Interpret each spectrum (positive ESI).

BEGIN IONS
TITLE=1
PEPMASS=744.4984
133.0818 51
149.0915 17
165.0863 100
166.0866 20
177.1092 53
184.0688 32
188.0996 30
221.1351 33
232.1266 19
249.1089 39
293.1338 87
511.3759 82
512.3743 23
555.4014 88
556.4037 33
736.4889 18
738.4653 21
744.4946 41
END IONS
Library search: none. No formula scored well. By mass alone: 166.0866 C9H12NO2+, 149.0915 C5H13N2O3+. RT 600 s.

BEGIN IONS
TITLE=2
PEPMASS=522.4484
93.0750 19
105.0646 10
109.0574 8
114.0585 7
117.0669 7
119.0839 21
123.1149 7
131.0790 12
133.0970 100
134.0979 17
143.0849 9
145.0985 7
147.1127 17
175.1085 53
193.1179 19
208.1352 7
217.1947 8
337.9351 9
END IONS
Ion formula probably C32H60NO4+. This scan alone may not settle the call. Much of the strong signal is not assigned to this ion. RT 687 s.

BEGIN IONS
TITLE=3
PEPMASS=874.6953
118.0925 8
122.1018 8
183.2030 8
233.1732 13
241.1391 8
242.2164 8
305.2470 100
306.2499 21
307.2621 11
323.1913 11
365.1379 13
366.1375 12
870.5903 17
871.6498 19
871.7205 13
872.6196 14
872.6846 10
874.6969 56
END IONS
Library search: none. No formula scored well. RT 687 s.

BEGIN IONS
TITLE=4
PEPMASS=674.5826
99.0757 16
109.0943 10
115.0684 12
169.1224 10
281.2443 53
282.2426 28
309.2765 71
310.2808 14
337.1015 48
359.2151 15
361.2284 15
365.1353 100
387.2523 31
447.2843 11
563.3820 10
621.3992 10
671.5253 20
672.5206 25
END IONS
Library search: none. No formula scored well. By mass alone: 169.1224 C10H17O2+. RT 759 s.

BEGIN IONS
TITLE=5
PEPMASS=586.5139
81.0648 6
109.1020 4
111.0758 4
112.0913 5
113.0950 5 C7H13O+
147.1110 7
163.1383 4
197.1355 4
205.1506 4
237.2160 5
251.1948 4
264.2661 6 C16H35NNa+
265.2534 5
283.2623 100 C18H35O2+
284.2616 17
302.2159 4
303.2240 4
586.5169 83 C36H69NNaO3+ precursor
END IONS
Probably Cer 36:2;O2, C36H69NO3, as [M+Na]+. This ion alone may not settle the call. (p = 0.79). RT 744 s.

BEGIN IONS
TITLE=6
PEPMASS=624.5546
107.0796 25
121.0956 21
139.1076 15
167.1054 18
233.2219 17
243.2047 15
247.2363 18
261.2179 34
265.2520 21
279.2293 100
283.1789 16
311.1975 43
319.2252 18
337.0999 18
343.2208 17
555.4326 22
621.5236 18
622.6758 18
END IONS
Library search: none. No formula scored well. RT 785 s.

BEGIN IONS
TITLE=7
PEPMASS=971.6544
163.0730 3
372.2431 2
497.3216 100 C29H46NaO5+
498.3245 34
499.3270 5
513.3909 3
681.8465 2
967.7147 3
969.0786 2
969.5823 13
969.7072 3
970.0737 11
END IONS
[2M+Na]+ of C29H46O5; a weak lead is 2-[2-[(Z)-octadec-9-enoyl]oxyethoxy]ethyl benzoate, CCCCCCCCC=CCCCCCCCC(=O)OCCOCCOC(=O)c1ccccc1 or something close to it. This ion alone may not settle the call. (p = 0.54). RT 611 s.

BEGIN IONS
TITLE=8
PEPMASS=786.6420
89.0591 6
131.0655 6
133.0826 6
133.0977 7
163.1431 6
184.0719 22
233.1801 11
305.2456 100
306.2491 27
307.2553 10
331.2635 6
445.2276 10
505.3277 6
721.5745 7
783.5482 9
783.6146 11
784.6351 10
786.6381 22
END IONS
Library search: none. No formula scored well. By mass alone: 163.1431 C7H19N2O2+, 89.0591 C4H9O2+. RT 697 s.

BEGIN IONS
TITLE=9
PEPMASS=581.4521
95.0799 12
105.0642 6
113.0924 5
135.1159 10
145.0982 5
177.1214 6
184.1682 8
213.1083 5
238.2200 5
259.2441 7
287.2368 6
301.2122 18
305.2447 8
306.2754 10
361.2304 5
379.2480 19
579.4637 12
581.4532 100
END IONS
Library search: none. No formula scored well. By mass alone: 135.1159 C10H15+. RT 677 s.

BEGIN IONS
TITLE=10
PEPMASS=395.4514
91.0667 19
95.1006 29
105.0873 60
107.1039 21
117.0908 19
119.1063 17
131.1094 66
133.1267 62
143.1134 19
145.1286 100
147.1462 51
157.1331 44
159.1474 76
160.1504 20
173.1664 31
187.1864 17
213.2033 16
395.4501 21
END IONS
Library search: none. No formula scored well. By mass alone: 157.1331 C8H17N2O+, 119.1063 C6H15O2+, 117.0908 C6H13O2+. RT 590 s.

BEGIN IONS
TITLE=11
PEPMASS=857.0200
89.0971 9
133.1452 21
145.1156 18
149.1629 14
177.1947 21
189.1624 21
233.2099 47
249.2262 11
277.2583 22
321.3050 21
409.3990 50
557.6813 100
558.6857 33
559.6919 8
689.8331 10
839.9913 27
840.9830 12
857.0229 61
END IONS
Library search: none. No formula scored well. Losses from the precursor: NH3 to 839.9913. By mass alone: 133.1452 C5H17N4+. RT 653 s.

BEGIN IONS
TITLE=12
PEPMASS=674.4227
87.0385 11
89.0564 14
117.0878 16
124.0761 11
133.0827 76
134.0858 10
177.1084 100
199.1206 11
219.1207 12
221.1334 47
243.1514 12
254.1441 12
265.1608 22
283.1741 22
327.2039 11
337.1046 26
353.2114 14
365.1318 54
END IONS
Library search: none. No formula scored well. By mass alone: 124.0761 C7H10NO+. RT 803 s.

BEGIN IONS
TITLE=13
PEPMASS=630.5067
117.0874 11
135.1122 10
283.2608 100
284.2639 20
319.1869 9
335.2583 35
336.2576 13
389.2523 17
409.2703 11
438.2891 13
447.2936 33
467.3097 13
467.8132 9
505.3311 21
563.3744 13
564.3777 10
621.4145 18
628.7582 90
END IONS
Ion formula probably C39H68NO5+. RT 667 s.

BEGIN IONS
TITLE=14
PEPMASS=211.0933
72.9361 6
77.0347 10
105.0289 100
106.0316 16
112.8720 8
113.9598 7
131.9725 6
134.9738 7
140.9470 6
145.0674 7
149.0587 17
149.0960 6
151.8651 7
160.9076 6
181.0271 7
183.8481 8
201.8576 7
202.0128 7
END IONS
Ion formula probably C9H16NaO4+. The call may need more than this one scan. Much of the strong signal is not assigned to this ion. RT 824 s.

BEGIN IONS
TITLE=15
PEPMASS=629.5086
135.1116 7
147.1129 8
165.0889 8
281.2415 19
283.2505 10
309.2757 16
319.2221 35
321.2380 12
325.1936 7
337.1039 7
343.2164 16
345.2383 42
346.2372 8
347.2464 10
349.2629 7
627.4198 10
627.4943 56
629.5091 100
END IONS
Ion formula probably C40H69O5+. This scan alone may not settle the call. RT 782 s.

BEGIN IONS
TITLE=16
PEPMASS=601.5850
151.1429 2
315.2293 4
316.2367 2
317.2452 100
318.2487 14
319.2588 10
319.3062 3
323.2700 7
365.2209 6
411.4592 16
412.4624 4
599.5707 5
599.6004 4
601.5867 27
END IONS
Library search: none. Candidate ion formulas, none certain: C36H77N2O4+ (score 0.16, explains 58%). RT 652 s.

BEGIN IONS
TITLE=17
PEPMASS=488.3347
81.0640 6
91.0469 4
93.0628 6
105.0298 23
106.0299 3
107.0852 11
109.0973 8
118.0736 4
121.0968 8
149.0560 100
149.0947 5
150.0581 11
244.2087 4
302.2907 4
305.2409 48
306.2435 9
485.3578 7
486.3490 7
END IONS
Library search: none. No formula scored well. By mass alone: 121.0968 C4H13N2O2+, 107.0852 C8H11+. RT 563 s.

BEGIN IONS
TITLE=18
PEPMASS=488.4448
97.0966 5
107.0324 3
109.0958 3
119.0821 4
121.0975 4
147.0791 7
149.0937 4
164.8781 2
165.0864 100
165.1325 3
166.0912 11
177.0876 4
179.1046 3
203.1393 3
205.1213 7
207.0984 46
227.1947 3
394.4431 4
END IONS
Ion formula probably C32H58NO2+. Much of the strong signal is not assigned to this ion. RT 736 s.

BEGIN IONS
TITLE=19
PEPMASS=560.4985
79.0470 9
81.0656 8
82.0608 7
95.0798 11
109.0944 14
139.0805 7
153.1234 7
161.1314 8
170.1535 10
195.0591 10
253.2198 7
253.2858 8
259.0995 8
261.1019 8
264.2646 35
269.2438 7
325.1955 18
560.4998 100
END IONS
Ion formula probably C36H66NO3+. This scan alone may not settle the call. RT 741 s.

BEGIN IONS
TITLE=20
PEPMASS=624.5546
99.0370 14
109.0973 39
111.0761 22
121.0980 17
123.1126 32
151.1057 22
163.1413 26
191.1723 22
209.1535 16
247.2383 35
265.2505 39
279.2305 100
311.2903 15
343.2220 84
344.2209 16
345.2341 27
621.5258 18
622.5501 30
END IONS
Ion formula probably C38H74NO5+. Much of the strong signal is not assigned to this ion. RT 719 s.

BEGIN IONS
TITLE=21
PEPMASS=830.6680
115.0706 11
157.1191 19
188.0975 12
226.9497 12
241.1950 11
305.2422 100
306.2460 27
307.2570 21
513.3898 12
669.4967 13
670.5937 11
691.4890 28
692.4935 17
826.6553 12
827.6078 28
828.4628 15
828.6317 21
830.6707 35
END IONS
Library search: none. No formula scored well. RT 689 s.

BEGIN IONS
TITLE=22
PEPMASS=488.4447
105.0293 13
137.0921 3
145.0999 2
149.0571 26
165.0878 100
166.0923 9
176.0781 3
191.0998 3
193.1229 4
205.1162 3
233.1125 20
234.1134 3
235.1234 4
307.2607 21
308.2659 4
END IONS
Ion formula probably C32H58NO2+. Much of the strong signal is not assigned to this ion. RT 584 s.

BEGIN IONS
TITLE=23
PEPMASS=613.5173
205.1176 13
209.0043 10
239.1836 13
247.2429 12
275.1591 14
299.1588 10
301.1753 35 C17H26NaO3+
303.1811 12
303.2341 26
305.2431 11 C18H34NaO2+
309.2761 100 C18H38NaO2+
310.2849 35
327.2251 16
329.2085 57
330.2138 17
610.4458 30
611.4563 24
613.5112 27 C38H70NaO4+ precursor
END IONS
C38H70NaO4+; most likely C38H70O4 as [M+Na]+. No structure assigned. This scan alone may not settle the call. (p = 0.81). RT 713 s.
Chance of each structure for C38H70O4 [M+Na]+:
  39% Polyoxyethylene dioleate, CCCCCCCCC=CCCCCCCCC(=O)OCCOC(=O)CCCCCCCC=CCCCCCCCC
  9% Coixenolide, CCCCCCC=CCCCCCCCCCC(=O)OC(C)C(C)OC(=O)CCCCCCCC=CCCCCCC
  5% 20-[(9Z,12Z)-octadeca-9,12-dienoyl]oxyicosanoic acid, CCCCCC=CCC=CCCCCCCCC(=O)OCCCCCCCCCCCCCCCCCCCC(=O)O
  47% something else

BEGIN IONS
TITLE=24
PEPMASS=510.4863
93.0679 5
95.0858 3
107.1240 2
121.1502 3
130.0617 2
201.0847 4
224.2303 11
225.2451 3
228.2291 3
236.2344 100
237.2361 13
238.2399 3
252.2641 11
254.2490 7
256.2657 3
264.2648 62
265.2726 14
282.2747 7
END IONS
Composition C32H64NO3+; not identified further. This scan alone may not settle the call. Much of the strong signal is not assigned to this ion. RT 673 s.

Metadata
Organism or sample type: Homo sapiens
Instrument: maXis
Study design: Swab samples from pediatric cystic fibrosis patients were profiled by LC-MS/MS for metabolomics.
Method: maXis LC-MS/MS
Clinical group: pediatric cystic fibrosis
Project: Pediatric CF samples
